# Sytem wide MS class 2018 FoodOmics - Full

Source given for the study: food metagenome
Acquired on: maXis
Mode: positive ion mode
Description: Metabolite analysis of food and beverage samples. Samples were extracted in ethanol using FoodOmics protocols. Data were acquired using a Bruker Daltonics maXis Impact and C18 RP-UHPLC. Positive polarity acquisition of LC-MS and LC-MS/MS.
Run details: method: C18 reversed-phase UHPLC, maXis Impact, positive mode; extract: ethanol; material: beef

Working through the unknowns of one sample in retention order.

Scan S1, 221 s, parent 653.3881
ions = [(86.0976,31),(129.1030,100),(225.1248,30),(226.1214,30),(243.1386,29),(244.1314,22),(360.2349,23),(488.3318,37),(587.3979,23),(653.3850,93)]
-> By mass alone: 86.0976 C5H12N+. No formula scored well. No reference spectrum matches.

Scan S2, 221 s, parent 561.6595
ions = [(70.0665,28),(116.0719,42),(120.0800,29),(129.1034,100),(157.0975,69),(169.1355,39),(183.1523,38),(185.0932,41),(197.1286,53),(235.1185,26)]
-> By mass alone: 116.0719 C5H10NO2+. No formula scored well. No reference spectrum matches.

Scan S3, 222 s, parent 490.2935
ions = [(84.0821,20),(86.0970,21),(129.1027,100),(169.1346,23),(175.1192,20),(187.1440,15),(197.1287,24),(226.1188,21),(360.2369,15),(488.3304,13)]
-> By mass alone: 169.1346 C9H17N2O+, 86.0970 C5H12N+, 84.0821 C5H10N+. No formula scored well. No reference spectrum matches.

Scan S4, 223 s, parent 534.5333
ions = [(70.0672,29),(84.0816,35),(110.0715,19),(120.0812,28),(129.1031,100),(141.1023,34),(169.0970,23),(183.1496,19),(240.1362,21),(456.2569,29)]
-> By mass alone: 120.0812 C8H10N+, 110.0715 C5H8N3+, 84.0816 C5H10N+. No formula scored well. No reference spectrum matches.

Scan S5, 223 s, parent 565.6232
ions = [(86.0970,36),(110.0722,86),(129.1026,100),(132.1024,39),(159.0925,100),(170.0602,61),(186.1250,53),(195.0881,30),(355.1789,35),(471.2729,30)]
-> By mass alone: 159.0925 C10H11N2+, 86.0970 C5H12N+. No formula scored well. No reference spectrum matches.

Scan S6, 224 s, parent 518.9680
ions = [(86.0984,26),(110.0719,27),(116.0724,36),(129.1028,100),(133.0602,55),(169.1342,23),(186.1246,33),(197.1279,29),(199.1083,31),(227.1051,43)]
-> No formula scored well. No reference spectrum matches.

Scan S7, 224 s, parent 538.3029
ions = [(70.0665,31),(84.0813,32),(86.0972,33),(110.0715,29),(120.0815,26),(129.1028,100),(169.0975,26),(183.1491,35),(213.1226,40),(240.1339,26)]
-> By mass alone: 120.0815 C8H10N+, 110.0715 C5H8N3+, 86.0972 C5H12N+, 84.0813 C5H10N+. No formula scored well. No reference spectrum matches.

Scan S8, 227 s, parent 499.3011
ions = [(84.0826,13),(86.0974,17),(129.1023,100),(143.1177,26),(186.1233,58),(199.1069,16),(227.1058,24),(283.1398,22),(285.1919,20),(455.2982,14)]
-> By mass alone: 86.0974 C5H12N+. No formula scored well. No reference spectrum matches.
